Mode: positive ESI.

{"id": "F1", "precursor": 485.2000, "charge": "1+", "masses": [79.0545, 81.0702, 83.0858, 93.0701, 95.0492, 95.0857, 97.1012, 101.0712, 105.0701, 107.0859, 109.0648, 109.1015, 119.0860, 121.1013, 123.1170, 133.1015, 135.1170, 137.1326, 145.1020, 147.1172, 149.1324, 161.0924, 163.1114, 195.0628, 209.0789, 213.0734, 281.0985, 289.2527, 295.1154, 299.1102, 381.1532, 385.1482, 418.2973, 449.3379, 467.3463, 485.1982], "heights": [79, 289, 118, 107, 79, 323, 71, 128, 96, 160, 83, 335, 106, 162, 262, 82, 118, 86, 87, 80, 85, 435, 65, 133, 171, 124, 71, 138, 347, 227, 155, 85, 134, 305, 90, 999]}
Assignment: Likely formula C21H34O11 ([M+Na]+, ion C21H34NaO11+). Class: Carboxylic acids and derivatives. This scan alone may not settle the call. Estimated probability 0.93. Observed at 8.5 min.
Structure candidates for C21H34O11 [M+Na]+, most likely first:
- COC(=O)CC(C)OC(=O)CC(C)OC(=O)CC(C)OC(=O)CC(C)OC(=O)CC(C)O (in silico) (21%)
- not listed (79%)

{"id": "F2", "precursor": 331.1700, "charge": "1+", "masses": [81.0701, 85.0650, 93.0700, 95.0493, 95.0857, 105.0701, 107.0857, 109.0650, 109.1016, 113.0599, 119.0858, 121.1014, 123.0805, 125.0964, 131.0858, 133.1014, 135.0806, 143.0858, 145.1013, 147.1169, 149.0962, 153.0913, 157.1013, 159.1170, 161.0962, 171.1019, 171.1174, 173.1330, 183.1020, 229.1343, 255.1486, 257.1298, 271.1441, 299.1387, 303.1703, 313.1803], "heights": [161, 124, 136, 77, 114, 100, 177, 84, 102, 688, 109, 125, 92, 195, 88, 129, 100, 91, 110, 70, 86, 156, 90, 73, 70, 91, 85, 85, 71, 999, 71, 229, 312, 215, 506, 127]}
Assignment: Fragments with one fitting formula: 153.0913 C9H13O2+, 125.0964 C8H13O+, 113.0599 C6H9O2+, 107.0857 C8H11+, 81.0701 C6H9+. Formula: undetermined. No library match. Observed at 8.6 min.

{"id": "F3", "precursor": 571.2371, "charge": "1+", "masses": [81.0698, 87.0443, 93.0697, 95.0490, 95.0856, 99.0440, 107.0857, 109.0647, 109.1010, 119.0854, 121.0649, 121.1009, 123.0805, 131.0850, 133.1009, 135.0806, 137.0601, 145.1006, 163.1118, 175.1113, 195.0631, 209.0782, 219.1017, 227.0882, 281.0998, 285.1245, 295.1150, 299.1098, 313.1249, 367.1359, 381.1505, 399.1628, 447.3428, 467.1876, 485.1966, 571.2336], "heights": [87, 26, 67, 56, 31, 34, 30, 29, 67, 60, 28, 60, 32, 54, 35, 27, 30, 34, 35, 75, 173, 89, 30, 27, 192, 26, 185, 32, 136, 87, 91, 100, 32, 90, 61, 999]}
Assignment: Fragments with one fitting formula: 119.0854 C9H11+, 109.1010 C8H13+, 95.0490 C6H7O+, 93.0697 C7H9+, 81.0698 C6H9+. Formula: undetermined. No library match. Observed at 8.6 min.

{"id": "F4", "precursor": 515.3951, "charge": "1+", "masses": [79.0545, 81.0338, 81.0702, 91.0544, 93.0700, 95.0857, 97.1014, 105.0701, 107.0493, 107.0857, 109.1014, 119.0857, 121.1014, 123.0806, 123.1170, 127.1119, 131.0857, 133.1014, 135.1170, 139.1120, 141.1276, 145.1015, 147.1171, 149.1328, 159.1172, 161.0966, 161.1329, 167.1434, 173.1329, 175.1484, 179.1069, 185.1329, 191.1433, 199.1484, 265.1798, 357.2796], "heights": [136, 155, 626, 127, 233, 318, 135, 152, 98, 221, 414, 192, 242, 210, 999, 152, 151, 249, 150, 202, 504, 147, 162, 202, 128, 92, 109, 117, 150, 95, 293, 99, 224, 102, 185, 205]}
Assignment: Tentative composition C29H55O7+. This ion alone may not settle the call. Estimated probability 0.78. Observed at 8.6 min.

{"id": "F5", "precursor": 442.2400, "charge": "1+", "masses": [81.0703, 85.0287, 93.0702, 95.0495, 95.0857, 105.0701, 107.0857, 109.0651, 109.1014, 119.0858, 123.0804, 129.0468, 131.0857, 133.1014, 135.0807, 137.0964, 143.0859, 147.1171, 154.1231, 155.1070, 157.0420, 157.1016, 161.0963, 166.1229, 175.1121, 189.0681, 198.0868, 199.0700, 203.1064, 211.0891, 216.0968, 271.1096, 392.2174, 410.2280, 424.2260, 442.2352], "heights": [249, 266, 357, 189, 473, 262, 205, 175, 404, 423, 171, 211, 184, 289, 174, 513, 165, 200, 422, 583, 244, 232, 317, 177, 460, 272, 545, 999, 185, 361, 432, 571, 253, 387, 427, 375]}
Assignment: Fragments with one fitting formula: 155.1070 C9H15O2+, 154.1231 C9H16NO+, 137.0964 C9H13O+, 119.0858 C9H11+, 95.0857 C7H11+. Formula: undetermined. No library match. Observed at 8.6 min.

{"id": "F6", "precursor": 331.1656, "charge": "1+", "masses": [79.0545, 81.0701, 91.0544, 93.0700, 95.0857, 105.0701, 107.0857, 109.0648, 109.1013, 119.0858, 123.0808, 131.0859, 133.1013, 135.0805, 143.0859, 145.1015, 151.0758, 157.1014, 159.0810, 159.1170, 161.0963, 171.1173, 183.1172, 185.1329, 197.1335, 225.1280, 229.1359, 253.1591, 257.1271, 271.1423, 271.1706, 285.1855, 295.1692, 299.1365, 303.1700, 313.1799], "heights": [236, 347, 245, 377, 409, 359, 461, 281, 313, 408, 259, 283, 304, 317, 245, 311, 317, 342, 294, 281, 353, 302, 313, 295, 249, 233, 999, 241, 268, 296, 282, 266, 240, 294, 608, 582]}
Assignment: Losses from the precursor: CO to 303.1700. Likely formula C18H22N2O4 ([M+H]+, ion C18H23N2O4+). Estimated probability 0.71. Observed at 8.7 min.
Structure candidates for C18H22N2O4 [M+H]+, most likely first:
- CCC1=C(C)C(=O)NC1=Cc1[nH]c(C=O)c(CCC(=O)OC)c1C (21%)
- CCC1=C(C)C(=Cc2[nH]c(C=O)c(CCC(=O)OC)c2C)NC1=O (11%)
- not listed (68%)

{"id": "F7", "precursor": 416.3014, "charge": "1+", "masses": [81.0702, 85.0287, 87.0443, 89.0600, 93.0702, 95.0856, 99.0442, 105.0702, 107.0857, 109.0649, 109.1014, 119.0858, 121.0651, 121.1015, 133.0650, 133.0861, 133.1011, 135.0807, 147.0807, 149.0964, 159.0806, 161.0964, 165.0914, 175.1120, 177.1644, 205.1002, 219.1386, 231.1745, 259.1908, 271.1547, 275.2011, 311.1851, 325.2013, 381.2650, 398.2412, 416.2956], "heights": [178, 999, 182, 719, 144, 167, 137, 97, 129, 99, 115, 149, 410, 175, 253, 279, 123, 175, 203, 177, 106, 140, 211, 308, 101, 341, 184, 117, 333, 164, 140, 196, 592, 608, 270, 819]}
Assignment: Losses from the precursor: H2O + NH3 to 381.2650. Fragments with one fitting formula: 165.0914 C10H13O2+, 133.0861 C6H13O3+, 121.0651 C8H9O+, 89.0600 C4H9O2+, 85.0287 C4H5O2+. Ranked ion formulas (unconfirmed): C22H42NO6+ (79% of fragment height). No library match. Observed at 8.8 min.

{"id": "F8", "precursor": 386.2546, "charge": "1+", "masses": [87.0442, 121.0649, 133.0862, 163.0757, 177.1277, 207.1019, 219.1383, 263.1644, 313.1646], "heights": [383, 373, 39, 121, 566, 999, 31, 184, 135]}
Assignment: Likely Cc1cc(CCC(=O)OCCOCCOCCO)cc(C(C)(C)C)c1O (C20H32O6, [M+NH4]+). Class: Benzene and substituted derivatives. Estimated probability 0.80. Observed at 8.8 min.
Structure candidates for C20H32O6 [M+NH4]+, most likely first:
- Cc1cc(CCC(=O)OCCOCCOCCO)cc(C(C)(C)C)c1O (80%)
- not listed (20%)

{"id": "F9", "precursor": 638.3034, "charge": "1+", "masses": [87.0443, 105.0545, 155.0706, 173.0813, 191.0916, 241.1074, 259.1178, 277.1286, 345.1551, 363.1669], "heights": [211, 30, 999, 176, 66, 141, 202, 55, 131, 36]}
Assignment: Likely CC(O)CC(=O)OC(C)CC(=O)OC(C)CC(=O)OC(C)CC(=O)OC(C)CC(=O)OC(C)CC(=O)OC(C)CC(=O)O (C28H44O15, [M+NH4]+). Class: Carboxylic acids and derivatives. Estimated probability 0.75. Observed at 8.8 min.
Structure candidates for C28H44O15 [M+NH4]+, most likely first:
- CC(O)CC(=O)OC(C)CC(=O)OC(C)CC(=O)OC(C)CC(=O)OC(C)CC(=O)OC(C)CC(=O)OC(C)CC(=O)O (75%)
- not listed (25%)

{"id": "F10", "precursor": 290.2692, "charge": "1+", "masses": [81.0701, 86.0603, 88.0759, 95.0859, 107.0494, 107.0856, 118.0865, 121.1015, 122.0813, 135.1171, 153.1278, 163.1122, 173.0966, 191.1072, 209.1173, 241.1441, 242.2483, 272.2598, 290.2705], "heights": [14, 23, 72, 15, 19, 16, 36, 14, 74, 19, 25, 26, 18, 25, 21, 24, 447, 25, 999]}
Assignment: Likely formula C16H35NO3 ([M+H]+, ion C16H36NO3+). Estimated probability 0.73. Observed at 8.8 min.
Structure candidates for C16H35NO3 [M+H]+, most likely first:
- N,N-bis(2-hydroxyethyl)dodecan-1-amine oxide, CCCCCCCCCCCC[N+]([O-])(CCO)CCO (46%)
- not listed (54%)

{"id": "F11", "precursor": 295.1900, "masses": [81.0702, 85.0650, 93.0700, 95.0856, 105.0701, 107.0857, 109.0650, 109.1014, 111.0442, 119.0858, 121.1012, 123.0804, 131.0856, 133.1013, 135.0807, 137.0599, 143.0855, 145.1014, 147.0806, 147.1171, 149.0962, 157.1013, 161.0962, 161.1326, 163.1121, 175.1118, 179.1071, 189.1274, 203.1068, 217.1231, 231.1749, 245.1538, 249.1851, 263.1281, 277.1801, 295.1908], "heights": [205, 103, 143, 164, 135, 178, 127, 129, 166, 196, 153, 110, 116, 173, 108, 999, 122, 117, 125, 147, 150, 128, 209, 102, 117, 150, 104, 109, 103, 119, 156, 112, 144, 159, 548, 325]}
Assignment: Losses from the precursor: H2O to 277.1801, CH2O2 to 249.1851, CH2O2 + H2O to 231.1749. Likely formula C17H26O4 ([M+H]+, ion C17H27O4+). Estimated probability 0.77. Observed at 8.9 min.

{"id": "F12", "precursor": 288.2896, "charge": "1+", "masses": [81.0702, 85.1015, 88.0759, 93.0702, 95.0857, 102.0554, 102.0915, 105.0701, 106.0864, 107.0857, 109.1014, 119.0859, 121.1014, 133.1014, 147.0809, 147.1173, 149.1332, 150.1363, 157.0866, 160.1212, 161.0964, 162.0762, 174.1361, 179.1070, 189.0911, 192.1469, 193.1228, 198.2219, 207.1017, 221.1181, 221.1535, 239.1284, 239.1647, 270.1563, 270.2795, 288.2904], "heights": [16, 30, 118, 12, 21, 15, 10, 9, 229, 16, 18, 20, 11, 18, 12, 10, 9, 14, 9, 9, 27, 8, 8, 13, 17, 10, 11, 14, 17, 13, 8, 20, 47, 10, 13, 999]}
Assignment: Composition C17H38NO2+; not identified further. This scan alone may not settle the call. Estimated probability 0.98. Observed at 8.9 min.

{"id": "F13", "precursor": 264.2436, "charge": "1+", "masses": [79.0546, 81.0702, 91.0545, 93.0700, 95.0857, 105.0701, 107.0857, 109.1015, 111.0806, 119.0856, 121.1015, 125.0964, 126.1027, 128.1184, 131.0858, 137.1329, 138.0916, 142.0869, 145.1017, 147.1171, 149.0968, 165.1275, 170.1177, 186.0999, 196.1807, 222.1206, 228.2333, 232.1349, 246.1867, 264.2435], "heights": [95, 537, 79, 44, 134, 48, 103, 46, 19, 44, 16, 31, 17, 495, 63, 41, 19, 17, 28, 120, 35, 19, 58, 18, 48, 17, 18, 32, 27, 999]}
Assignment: Fragments with one fitting formula: 147.1171 C11H15+, 128.1184 C6H14N3+, 107.0857 C8H11+, 95.0857 C7H11+, 81.0702 C6H9+. Ranked ion formulas (unconfirmed): C16H30N3+ (83% of fragment height). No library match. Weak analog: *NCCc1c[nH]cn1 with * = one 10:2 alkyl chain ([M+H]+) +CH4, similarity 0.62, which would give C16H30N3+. Observed at 8.9 min.

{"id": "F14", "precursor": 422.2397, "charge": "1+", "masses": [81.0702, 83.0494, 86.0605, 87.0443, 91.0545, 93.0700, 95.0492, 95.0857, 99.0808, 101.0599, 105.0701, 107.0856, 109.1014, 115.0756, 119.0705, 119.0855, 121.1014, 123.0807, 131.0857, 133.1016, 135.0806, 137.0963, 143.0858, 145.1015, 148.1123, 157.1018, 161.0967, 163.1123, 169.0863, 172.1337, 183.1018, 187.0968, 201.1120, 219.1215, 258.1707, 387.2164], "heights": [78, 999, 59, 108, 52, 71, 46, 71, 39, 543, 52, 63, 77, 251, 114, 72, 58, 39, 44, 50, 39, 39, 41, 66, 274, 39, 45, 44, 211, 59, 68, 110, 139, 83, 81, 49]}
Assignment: Composition C19H36NO9+; not identified further. This scan alone may not settle the call. Estimated probability 0.96. Observed at 8.9 min.

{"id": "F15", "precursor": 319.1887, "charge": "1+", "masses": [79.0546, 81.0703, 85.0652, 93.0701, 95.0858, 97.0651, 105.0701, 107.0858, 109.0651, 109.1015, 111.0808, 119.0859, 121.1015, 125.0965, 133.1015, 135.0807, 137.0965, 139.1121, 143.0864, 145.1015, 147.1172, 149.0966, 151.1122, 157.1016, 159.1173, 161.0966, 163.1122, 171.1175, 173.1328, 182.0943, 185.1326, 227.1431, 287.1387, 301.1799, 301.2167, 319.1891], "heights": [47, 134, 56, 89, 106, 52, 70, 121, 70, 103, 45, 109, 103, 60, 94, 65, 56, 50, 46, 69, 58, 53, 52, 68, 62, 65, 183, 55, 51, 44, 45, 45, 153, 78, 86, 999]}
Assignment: Likely formula C17H28O4 ([M+Na]+, ion C17H28NaO4+). This ion alone may not settle the call. Estimated probability 0.87. Observed at 9.2 min.

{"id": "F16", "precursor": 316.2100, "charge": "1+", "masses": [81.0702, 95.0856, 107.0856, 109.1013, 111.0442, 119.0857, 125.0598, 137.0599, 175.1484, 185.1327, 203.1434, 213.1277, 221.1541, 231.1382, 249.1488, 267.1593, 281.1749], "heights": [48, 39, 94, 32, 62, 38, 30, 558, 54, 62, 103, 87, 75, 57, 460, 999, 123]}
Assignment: Fragments with one fitting formula: 111.0442 C6H7O2+, 107.0856 C8H11+. Formula: undetermined. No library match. Observed at 9.2 min.

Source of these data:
Source given for the study: environmental samples
Acquired on: Q Exactive
Sample: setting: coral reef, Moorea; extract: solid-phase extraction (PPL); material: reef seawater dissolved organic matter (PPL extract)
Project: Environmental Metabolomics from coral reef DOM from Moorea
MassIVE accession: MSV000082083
